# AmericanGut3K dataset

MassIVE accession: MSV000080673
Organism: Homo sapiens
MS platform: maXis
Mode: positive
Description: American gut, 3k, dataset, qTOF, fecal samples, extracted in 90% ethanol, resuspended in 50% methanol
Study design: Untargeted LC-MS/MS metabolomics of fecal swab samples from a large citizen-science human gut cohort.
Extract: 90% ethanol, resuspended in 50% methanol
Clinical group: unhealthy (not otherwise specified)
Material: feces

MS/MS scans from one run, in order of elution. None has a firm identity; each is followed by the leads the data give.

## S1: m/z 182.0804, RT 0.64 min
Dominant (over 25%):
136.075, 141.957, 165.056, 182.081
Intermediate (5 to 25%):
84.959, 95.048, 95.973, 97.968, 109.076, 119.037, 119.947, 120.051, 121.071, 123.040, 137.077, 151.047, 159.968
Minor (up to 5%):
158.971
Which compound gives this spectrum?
Composition C9H12NO3+; not identified further. A better scan would help confirm this.

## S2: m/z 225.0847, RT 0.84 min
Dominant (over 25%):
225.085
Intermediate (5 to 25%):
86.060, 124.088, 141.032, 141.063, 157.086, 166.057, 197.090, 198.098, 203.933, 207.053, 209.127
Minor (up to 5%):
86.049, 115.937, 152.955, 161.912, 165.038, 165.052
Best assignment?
Neutral losses: CO to 197.090. Low-mass fragments fit 157.086 C8H13O3+, 86.060 C4H8NO+.

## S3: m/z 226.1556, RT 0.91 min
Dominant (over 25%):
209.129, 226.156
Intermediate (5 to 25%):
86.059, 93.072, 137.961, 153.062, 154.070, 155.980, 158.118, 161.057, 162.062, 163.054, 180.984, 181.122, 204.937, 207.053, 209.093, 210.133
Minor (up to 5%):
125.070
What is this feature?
Composition C11H20N3O2+; not identified further. A better scan would help confirm this.

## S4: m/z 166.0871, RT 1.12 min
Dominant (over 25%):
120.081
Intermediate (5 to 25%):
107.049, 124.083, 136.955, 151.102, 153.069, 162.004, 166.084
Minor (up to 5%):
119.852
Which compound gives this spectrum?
[M+H]+ of C9H11NO2; best candidate, uncertain: Phenylalanine, NC(Cc1ccccc1)C(=O)O.
Peaks: 166.084 C9H12NO2+ precursor; 120.081 C8H10N+; 107.049 C7H7O+
Structure candidates for C9H11NO2 [M+H]+, most likely first: Phenylalanine, NC(Cc1ccccc1)C(=O)O (0.52); none of these (0.48)

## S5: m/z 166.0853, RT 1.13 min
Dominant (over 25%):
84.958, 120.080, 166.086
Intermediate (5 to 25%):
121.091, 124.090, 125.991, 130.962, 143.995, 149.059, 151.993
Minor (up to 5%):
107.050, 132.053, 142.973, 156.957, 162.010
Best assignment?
Ion formula probably C9H12NO2+. A better scan would help confirm this.
Peaks: 166.086 C9H12NO2+ precursor; 149.059 C9H9O2+; 120.080 C8H10N+
Structure candidates for C9H11NO2 [M+H]+, most likely first: Phenylalanine, NC(Cc1ccccc1)C(=O)O (0.38); none of these (0.62)

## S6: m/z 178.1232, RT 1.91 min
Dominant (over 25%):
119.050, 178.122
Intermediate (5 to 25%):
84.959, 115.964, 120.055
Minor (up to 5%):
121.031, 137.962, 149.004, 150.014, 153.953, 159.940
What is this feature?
Composition C11H16NO+; not identified further. A better scan would help confirm this.

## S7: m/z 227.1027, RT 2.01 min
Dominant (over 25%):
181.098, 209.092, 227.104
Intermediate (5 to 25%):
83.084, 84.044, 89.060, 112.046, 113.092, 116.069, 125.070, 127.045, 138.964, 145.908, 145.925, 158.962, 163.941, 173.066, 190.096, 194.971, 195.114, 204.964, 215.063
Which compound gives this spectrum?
Neutral losses: H2O to 209.092, CH2O2 to 181.098. Formula candidates: C10H15N2O4+ 0.88. Top candidate: [M+H]+ of C10H14N2O4. Under C10H15N2O4+: fragment formulas: 209.092 C10H13N2O3+, 181.098 C9H13N2O2+, 125.070 C6H9N2O+, 89.060 C4H9O2+, 84.044 C4H6NO+. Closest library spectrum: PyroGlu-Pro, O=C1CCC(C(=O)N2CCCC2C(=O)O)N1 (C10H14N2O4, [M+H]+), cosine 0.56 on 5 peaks; too weak to name it.

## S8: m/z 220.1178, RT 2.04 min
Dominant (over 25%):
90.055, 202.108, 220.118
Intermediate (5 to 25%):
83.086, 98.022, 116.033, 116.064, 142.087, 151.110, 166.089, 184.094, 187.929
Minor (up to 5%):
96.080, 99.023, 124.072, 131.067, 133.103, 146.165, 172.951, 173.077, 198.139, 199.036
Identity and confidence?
[M+H]+ of C9H17NO5, probably pantothenic acid, CC(C)(CO)C(O)C(=O)NCCC(=O)O. Likely class: Organooxygen compounds. A better scan would help confirm this.
Peaks: 220.118 C9H18NO5+ precursor; 202.108 C9H16NO4+; 116.033 C4H6NO3+; 98.022 C4H4NO2+; 96.080 C6H10N+; 90.055 C3H8NO2+; 83.086 C6H11+
Structure candidates for C9H17NO5 [M+H]+, most likely first: pantothenic acid, CC(C)(CO)C(O)C(=O)NCCC(=O)O (0.86); none of these (0.14)

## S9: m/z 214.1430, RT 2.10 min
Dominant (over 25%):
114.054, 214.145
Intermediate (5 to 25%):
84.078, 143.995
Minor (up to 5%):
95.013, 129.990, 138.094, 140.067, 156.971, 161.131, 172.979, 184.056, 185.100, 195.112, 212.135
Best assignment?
Composition C11H20NO3+; not identified further. A better scan would help confirm this.

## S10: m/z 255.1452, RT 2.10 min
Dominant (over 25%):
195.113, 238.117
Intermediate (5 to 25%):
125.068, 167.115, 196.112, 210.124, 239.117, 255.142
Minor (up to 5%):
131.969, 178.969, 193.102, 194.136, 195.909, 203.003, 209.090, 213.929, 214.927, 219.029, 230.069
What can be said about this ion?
C11H19N4O3+; most likely C11H18N4O3 as [M+H]+. No structure assigned. A better scan would help confirm this.
Peaks: 255.142 C11H19N4O3+ precursor; 238.117 C11H16N3O3+; 210.124 C10H16N3O2+; 195.113 C10H15N2O2+
Structure candidates for C11H18N4O3 [M+H]+, most likely first: NC(=O)NCCCC1NC(=O)C2CCCN2C1=O (in silico) (0.20); none of these (0.80)

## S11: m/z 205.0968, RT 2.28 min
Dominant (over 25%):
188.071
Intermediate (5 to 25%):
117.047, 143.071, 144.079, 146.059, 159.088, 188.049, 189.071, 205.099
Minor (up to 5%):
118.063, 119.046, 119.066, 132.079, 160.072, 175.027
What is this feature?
[M+H]+ of C11H12N2O2, probably Tryptophan, NC(Cc1c[nH]c2ccccc12)C(=O)O. A better scan would help confirm this.
Peaks: 188.071 C11H10NO2+; 146.059 C9H8NO+
Structure candidates for C11H12N2O2 [M+H]+, most likely first: Tryptophan, NC(Cc1c[nH]c2ccccc12)C(=O)O (0.87); none of these (0.13)

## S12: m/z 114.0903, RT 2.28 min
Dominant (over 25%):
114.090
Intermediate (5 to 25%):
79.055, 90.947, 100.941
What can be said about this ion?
Likely inorganic or metal-containing ion. A better scan would help confirm this.

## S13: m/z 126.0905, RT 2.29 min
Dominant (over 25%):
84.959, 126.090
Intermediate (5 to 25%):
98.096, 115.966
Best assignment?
Ion formula probably C7H12NO+. A better scan would help confirm this.

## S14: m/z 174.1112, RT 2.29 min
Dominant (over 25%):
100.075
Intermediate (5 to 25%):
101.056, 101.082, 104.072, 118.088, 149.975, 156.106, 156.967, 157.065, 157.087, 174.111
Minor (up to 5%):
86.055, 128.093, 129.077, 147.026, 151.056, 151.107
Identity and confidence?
C8H16NO3+; most likely C8H15NO3 as [M+H]+. No structure assigned. A better scan would help confirm this.
Peaks: 174.111 C8H16NO3+ precursor; 100.075 C5H10NO+

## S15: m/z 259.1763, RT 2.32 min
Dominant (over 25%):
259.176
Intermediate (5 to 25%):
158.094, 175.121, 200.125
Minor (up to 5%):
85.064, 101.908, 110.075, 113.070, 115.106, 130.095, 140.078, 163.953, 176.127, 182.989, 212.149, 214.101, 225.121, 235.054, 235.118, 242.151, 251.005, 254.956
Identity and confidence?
C11H23N4O3+; most likely C11H22N4O3 as [M+H]+. No structure assigned.
